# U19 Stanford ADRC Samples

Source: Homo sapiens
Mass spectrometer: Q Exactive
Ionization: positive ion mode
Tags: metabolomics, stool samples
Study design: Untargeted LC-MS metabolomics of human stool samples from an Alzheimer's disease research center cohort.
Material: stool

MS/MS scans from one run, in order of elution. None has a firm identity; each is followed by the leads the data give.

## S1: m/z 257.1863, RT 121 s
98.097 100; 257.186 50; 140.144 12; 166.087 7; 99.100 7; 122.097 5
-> C13H25N2O3+; most likely C13H24N2O3 as [M+H]+. No structure assigned. Class: Carboxylic acids and derivatives. Estimated probability 0.89.

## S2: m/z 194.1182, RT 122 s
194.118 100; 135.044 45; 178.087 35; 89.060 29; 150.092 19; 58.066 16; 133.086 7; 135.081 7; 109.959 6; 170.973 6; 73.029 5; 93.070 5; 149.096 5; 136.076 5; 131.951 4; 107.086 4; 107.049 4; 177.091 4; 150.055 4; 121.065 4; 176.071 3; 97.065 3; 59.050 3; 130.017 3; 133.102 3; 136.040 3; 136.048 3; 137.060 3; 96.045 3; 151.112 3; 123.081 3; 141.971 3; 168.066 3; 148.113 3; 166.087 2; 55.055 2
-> Precursor loses CH3NO to 149.096, C3H9N to 135.044. C11H16NO2+; most likely C11H15NO2 as [M+H]+. No structure assigned. Estimated probability 0.84.

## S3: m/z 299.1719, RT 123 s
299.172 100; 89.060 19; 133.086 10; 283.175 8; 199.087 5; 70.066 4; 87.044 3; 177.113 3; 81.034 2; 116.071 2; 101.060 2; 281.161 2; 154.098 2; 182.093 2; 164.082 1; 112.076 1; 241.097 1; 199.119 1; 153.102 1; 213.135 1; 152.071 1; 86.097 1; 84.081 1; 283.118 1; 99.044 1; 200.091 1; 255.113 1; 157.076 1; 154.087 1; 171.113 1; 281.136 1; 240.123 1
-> Precursor loses H2O to 281.161. Best ion formula, uncertain: C13H23N4O4+. This spectrum alone may not be enough to confirm it. Estimated probability 0.56.

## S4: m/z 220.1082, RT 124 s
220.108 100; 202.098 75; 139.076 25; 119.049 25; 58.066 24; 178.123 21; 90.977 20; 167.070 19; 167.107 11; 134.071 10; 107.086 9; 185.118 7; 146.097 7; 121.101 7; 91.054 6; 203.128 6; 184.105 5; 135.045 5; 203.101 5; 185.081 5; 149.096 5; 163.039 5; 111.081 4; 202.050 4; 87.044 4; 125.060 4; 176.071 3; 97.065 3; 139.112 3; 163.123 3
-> Precursor loses H2O to 202.098. Best ion formula, uncertain: C11H14N3O2+. Estimated probability 0.84.

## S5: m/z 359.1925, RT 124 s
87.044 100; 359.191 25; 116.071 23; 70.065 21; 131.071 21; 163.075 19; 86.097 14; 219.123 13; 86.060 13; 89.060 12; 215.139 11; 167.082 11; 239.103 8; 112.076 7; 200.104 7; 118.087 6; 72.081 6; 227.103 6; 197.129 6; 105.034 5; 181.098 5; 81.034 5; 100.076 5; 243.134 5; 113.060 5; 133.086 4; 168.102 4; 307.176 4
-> Small ions: 131.071 C6H11O3+, 116.071 C5H10NO2+, 87.044 C4H7O2+, 86.097 C5H12N+, 70.065 C4H8N+. Tentative formulas, best first: C15H27N4O6+ 0.45.

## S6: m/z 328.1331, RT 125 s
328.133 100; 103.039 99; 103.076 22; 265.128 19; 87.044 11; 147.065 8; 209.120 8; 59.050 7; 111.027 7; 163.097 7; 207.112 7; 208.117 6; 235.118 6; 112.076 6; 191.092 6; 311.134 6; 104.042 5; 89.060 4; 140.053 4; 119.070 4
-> Small ions: 112.076 C6H10NO+, 103.076 C5H11O2+, 103.039 C4H7O3+, 87.044 C4H7O2+, 59.050 C3H7O+. Tentative formulas, best first: C14H22N3O4S+ 0.77. The first would be C14H21N3O4S as [M+H]+.

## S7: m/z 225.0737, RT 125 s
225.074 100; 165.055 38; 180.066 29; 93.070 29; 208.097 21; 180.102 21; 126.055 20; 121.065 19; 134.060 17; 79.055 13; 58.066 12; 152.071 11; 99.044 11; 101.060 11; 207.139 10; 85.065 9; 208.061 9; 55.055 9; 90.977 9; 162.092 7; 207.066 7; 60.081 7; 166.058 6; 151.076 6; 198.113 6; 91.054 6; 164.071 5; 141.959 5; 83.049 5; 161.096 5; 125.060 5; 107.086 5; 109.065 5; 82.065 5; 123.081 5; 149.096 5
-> C9H14NaO5+; most likely C9H14O5 as [M+Na]+. No structure assigned.

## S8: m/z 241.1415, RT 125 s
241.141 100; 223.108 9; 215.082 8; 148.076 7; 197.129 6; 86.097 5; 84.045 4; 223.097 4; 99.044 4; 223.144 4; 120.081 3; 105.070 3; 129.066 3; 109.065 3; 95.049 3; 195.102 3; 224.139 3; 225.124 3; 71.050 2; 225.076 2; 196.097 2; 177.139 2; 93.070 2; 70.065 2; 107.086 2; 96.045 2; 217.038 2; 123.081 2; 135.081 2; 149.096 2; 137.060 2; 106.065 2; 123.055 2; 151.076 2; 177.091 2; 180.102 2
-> Small ions: 120.081 C8H10N+, 106.065 C7H8N+, 86.097 C5H12N+, 71.050 C4H7O+, 70.065 C4H8N+.

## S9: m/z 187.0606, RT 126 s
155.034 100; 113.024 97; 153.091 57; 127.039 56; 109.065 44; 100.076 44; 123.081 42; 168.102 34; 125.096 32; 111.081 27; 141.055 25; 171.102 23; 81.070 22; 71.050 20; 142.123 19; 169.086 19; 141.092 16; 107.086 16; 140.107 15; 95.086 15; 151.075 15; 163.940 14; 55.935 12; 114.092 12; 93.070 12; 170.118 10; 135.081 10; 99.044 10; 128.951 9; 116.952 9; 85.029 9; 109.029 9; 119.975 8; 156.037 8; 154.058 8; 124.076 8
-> Precursor loses CH4O to 155.034, CH2O2 to 141.055, C2H4O2 to 127.039. C8H11O5+; most likely C8H10O5 as [M+H]+. No structure assigned. Estimated probability 0.75.
Chance of each structure for C8H10O5 [M+H]+: methyl 2-(3-methoxy-5-oxo-2H-furan-2-yl)acetate, COC(=O)CC1OC(=O)C=C1OC 0.33; methyl 2-(4-hydroxy-3-methyl-5-oxo-2H-furan-2-yl)acetate, COC(=O)CC1OC(=O)C(O)=C1C 0.04; methyl 3-(2,5-dioxooxolan-3-yl)propanoate, COC(=O)CCC1CC(=O)OC1=O 0.03; something else 0.60

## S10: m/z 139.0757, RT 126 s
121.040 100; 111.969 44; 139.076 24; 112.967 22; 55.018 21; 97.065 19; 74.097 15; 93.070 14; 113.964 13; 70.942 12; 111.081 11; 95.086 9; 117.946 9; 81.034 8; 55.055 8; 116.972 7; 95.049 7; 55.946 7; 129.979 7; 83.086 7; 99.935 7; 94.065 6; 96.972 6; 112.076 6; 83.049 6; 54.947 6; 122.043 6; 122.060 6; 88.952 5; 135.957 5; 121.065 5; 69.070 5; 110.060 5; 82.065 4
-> Precursor loses CO to 111.081, C2H2O to 97.065, CH2O2 to 93.070. Composition C8H11O2+; not identified further. May be an in-source fragment. Much of the strong signal is not assigned to this ion.

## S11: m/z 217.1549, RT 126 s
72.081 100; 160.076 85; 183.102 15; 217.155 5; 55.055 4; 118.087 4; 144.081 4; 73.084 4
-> C10H21N2O3+; most likely C10H20N2O3 as [M+H]+. No structure assigned. Estimated probability 0.87.
Chance of each structure for C10H20N2O3 [M+H]+: Valylvaline, CC(C)C(N)C(=O)NC(C(=O)O)C(C)C 0.18; 2-(2-aminopentanoylamino)-3-methylbutanoic acid, CCCC(N)C(=O)NC(C(=O)O)C(C)C 0.05; something else 0.77

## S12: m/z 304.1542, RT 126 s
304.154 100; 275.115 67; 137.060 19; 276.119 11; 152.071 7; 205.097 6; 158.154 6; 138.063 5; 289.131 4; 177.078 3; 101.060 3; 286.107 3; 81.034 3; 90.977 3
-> C17H22NO4+; most likely C17H21NO4 as [M+H]+. No structure assigned. This scan alone may not settle the call. Estimated probability 0.72.

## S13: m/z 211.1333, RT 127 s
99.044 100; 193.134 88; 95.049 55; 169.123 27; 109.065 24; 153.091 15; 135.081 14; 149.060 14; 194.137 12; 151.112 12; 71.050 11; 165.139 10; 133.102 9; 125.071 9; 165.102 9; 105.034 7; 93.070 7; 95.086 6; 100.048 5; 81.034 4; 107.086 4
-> Precursor loses C2H2O to 169.123, C2H4O2 to 151.112. C12H19O3+; most likely C12H18O3 as [M+H]+. No structure assigned. Estimated probability 0.87.

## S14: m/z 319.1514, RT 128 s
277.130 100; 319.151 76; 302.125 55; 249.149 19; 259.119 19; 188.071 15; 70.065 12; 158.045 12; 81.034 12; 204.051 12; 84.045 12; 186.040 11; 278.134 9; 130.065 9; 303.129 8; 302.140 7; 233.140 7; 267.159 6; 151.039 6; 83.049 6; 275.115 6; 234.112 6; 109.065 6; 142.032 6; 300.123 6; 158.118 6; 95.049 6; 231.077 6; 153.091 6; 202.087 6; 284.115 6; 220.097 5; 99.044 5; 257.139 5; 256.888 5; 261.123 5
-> Precursor loses NH3 to 302.125. Best ion formula, uncertain: C14H19N6O3+. This scan alone may not settle the call. Estimated probability 0.75.

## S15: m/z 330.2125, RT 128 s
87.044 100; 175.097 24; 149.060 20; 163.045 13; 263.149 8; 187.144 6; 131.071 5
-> Small ions: 87.044 C4H7O2+.

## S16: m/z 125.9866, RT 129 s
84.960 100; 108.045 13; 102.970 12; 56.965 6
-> Reads as calcium adduct ion (CaC3H4NO2+). Estimated probability 0.65.
